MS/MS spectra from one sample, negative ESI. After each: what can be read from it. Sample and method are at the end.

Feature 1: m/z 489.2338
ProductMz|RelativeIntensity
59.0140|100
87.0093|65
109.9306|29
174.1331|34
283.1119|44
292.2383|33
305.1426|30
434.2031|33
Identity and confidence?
Tentative composition C23H37O11-. This scan alone may not settle the call. The spectrum may be mixed. Elutes at 139 s. Energy setting: 30.

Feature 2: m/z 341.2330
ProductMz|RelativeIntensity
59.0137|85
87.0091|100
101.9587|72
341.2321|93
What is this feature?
Tentative composition C19H33O5-. Estimated probability 0.90. The spectrum may be mixed. Elutes at 139 s. Energy setting: 30.
Annotated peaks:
m/z 341.2321 precursor
m/z 87.0091 C3H3O3-
m/z 59.0137 C2H3O2-

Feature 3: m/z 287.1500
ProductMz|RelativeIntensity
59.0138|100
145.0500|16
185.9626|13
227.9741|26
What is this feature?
Tentative composition C14H23O6-. Estimated probability 0.64. The spectrum may be mixed. Elutes at 139 s. Energy setting: 30.
Annotated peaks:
m/z 145.0500 C6H9O4-
m/z 59.0138 C2H3O2-

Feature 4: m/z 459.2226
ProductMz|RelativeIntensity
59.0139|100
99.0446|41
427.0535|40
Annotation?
Tentative composition C22H35O10-. This scan alone may not settle the call. Estimated probability 0.85. The spectrum may be mixed. Elutes at 139 s. Energy setting: 30.
Annotated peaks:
m/z 99.0446 C5H7O2-
m/z 59.0139 C2H3O2-

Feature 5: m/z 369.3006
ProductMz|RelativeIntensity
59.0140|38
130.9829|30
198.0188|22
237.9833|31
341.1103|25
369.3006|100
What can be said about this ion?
The ion is C22H41O4-. The spectrum may be mixed. Elutes at 139 s. Energy setting: 30.

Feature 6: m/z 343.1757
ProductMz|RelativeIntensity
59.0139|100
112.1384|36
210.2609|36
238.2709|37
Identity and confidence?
The ion is C17H27O7-. Some main peaks are unassigned, so the spectrum may be mixed. The spectrum may be mixed. Elutes at 139 s. Energy setting: 30.

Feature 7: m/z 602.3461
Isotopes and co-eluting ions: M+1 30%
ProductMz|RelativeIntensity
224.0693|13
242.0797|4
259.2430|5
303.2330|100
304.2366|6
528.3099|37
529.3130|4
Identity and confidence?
Probably LPC 20:4, C28H50NO7P, as [M+CH3COO]-. Estimated probability 0.81. Elutes at 139 s. Energy setting: 30.
Annotated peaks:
m/z 528.3099 C27H47NO7P-
m/z 303.2330 C20H31O2-
m/z 259.2430 C19H31-
m/z 242.0797 C7H17NO6P-
m/z 224.0693 C7H15NO5P-

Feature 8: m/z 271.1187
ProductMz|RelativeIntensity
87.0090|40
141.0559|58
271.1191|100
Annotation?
The ion is C13H19O6-. This scan alone may not settle the call. Estimated probability 0.93. The spectrum may be mixed. Elutes at 140 s. Energy setting: 30.
Annotated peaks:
m/z 271.1191 precursor
m/z 141.0559 C7H9O3-
m/z 87.0090 C3H3O3-

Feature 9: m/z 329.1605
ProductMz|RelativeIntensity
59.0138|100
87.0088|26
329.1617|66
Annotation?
Tentative composition C16H25O7-. Estimated probability 0.68. The spectrum may be mixed. Elutes at 140 s. Energy setting: 30.
Annotated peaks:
m/z 329.1617 precursor
m/z 87.0088 C3H3O3-
m/z 59.0138 C2H3O2-

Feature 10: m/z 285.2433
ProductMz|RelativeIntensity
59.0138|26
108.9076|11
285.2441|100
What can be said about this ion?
The ion is C17H33O3-. This scan alone may not settle the call. Estimated probability 0.95. The spectrum may be mixed. Elutes at 140 s. Energy setting: 30.
Annotated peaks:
m/z 285.2441 precursor
m/z 59.0138 C2H3O2-

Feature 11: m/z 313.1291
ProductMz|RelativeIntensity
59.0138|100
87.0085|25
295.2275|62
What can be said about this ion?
Tentative composition C15H21O7-. This scan alone may not settle the call. Estimated probability 0.89. The spectrum may be mixed. Elutes at 140 s. Energy setting: 30.
Annotated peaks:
m/z 87.0085 C3H3O3-
m/z 59.0138 C2H3O2-

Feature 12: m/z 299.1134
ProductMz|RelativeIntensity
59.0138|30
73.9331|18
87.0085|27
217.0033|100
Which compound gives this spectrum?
Tentative composition C14H19O7-. This ion alone may not settle the call. The spectrum may be mixed. Elutes at 140 s. Energy setting: 30.

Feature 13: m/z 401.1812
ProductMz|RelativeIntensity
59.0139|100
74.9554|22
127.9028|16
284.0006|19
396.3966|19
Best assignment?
Tentative composition C19H29O9-. Estimated probability 0.72. The spectrum may be mixed. Elutes at 140 s. Energy setting: 30.
Annotated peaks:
m/z 59.0139 C2H3O2-

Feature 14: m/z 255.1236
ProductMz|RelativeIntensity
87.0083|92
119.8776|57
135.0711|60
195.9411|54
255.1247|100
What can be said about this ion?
The ion is C13H19O5-. This scan alone may not settle the call. The spectrum may be mixed. Elutes at 140 s. Energy setting: 30.

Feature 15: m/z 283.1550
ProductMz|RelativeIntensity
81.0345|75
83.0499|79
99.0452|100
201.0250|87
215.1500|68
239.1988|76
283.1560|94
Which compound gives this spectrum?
Tentative composition C15H23O5-. This scan alone may not settle the call. Estimated probability 0.88. The spectrum may be mixed. Elutes at 140 s. Energy setting: 30.
Annotated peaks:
m/z 283.1560 precursor
m/z 99.0452 C5H7O2-
m/z 83.0499 C5H7O-
m/z 81.0345 C5H5O-

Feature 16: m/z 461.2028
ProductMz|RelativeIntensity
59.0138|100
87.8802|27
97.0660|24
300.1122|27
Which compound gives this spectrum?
The ion is C21H33O11-. This scan alone may not settle the call. Estimated probability 0.97. The spectrum may be mixed. Elutes at 140 s. Energy setting: 30.
Annotated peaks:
m/z 97.0660 C6H9O-
m/z 59.0138 C2H3O2-

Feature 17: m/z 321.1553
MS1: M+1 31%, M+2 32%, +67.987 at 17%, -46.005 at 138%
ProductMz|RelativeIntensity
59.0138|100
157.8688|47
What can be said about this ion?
Tentative composition C14H25O8-. Estimated probability 0.66. Elutes at 140 s. Energy setting: 30.
Annotated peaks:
m/z 59.0138 C2H3O2-

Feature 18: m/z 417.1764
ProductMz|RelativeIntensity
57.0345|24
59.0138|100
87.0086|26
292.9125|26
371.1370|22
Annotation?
Tentative composition C19H29O10-. Estimated probability 0.78. The spectrum may be mixed. Elutes at 140 s. Energy setting: 30.
Annotated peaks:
m/z 87.0086 C3H3O3-
m/z 59.0138 C2H3O2-
m/z 57.0345 C3H5O-

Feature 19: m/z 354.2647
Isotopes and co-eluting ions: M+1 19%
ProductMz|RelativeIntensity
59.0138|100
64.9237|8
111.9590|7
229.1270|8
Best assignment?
Likely formula C20H37NO4 ([M-H]-, ion C20H36NO4-). Estimated probability 0.73. Elutes at 140 s. Energy setting: 30.
Annotated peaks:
m/z 59.0138 C2H3O2-

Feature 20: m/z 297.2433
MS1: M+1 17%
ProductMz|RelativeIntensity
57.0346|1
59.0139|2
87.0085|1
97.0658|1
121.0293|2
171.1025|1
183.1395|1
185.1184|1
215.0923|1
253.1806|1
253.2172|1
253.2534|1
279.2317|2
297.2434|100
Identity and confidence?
Likely formula C18H34O3 ([M-H]-, ion C18H33O3-). Estimated probability 0.88. Elutes at 141 s. Energy setting: 30.
Annotated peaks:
m/z 297.2434 precursor
m/z 253.2534 C17H33O-
m/z 253.2172 C16H29O2-
m/z 253.1806 C15H25O3-
m/z 185.1184 C10H17O3-
m/z 183.1395 C11H19O2-
m/z 171.1025 C9H15O3-
m/z 97.0658 C6H9O-
m/z 87.0085 C3H3O3-
m/z 59.0139 C2H3O2-
m/z 57.0346 C3H5O-

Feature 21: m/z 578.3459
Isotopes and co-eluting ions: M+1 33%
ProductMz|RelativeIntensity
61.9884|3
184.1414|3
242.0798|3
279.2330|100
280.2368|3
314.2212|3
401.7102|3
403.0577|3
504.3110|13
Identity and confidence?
Probably LPC 18:2, C26H50NO7P, as [M+CH3COO]-. Estimated probability 0.84. Elutes at 141 s. Energy setting: 30.
Annotated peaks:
m/z 279.2330 C18H31O2-

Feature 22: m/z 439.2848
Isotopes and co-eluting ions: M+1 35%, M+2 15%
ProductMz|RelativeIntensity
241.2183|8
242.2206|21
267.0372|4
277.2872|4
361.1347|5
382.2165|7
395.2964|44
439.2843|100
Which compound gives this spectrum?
Likely formula C28H40O4 ([M-H]-, ion C28H39O4-). This scan alone may not settle the call. Estimated probability 0.76. Elutes at 141 s. Energy setting: 30.
Ranked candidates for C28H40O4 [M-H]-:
0.15 CC(=CCCC1(C)CCc2cc(O)cc(C)c2O1)CCC=C(C)CC(C)C=C(C)C(=O)O
0.06 13'-carboxy-gamma-tocotrienol, CC(=CCCC(C)=CCCC1(C)CCc2cc(O)c(C)c(C)c2O1)CCC=C(C)C(=O)O
0.03 CC(=CCCC(C)C1CCC2C3=C(CCC21)C1(C)CCC(=O)C(C)(C)C1CC3=O)C(=O)O
0.76 not listed
Annotated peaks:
m/z 439.2843 precursor
m/z 395.2964 C27H39O2-

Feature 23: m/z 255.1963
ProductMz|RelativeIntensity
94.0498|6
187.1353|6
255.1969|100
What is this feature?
Tentative composition C15H27O3-. This scan alone may not settle the call. The spectrum may be mixed. Elutes at 141 s. Energy setting: 30.

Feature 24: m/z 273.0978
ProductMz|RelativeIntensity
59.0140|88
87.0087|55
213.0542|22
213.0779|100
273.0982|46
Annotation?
The ion is C12H17O7-. Estimated probability 0.99. The spectrum may be mixed. Elutes at 141 s. Energy setting: 30.
Annotated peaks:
m/z 273.0982 precursor
m/z 87.0087 C3H3O3-
m/z 59.0140 C2H3O2-

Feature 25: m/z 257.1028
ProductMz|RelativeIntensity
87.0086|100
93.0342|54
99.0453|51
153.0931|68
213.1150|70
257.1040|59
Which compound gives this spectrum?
Tentative composition C12H17O6-. Estimated probability 0.81. The spectrum may be mixed. Elutes at 141 s. Energy setting: 30.
Ranked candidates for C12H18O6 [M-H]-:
0.07 Hexylitaconic acid E, C=C(C(=O)O)C(CCCCCOC(C)=O)C(=O)O
0.03 CC1(C)C(=O)C1(O)C1(O)C(C)(C)C1(O)C(O)C=O
0.90 not listed
Annotated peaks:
m/z 257.1040 precursor
m/z 99.0453 C5H7O2-
m/z 93.0342 C6H5O-
m/z 87.0086 C3H3O3-

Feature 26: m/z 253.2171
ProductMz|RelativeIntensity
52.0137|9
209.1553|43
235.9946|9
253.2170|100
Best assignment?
Likely formula C16H30O2 ([M-H]-, ion C16H29O2-). Estimated probability 0.73. The spectrum may be mixed. Elutes at 141 s. Energy setting: 30.
Annotated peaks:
m/z 253.2170 precursor
m/z 209.1553 C13H21O2-

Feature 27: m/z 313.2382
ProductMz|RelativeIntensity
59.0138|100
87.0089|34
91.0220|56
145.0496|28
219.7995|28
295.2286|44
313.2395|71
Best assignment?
Tentative composition C18H33O4-. Estimated probability 0.76. The spectrum may be mixed. Elutes at 141 s. Energy setting: 30.
Annotated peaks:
m/z 313.2395 precursor
m/z 295.2286 C18H31O3-
m/z 145.0496 C6H9O4-
m/z 87.0089 C3H3O3-
m/z 59.0138 C2H3O2-

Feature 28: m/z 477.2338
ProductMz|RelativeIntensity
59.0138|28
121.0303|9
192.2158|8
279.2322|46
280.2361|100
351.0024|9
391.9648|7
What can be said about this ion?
Tentative composition C22H37O11-. This scan alone may not settle the call. Some main peaks are unassigned, so the spectrum may be mixed. The spectrum may be mixed. Elutes at 141 s. Energy setting: 30.

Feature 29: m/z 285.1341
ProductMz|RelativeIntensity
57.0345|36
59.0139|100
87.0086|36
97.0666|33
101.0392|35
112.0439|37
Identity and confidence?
Tentative composition C14H21O6-. Estimated probability 0.57. The spectrum may be mixed. Elutes at 141 s. Energy setting: 30.
Annotated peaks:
m/z 101.0392 C8H5-
m/z 97.0666 C6H9O-
m/z 87.0086 C3H3O3-
m/z 59.0139 C2H3O2-
m/z 57.0345 C3H5O-

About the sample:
Mass spectrometer: Thermo Orbitrap ID-X Tribrid
Study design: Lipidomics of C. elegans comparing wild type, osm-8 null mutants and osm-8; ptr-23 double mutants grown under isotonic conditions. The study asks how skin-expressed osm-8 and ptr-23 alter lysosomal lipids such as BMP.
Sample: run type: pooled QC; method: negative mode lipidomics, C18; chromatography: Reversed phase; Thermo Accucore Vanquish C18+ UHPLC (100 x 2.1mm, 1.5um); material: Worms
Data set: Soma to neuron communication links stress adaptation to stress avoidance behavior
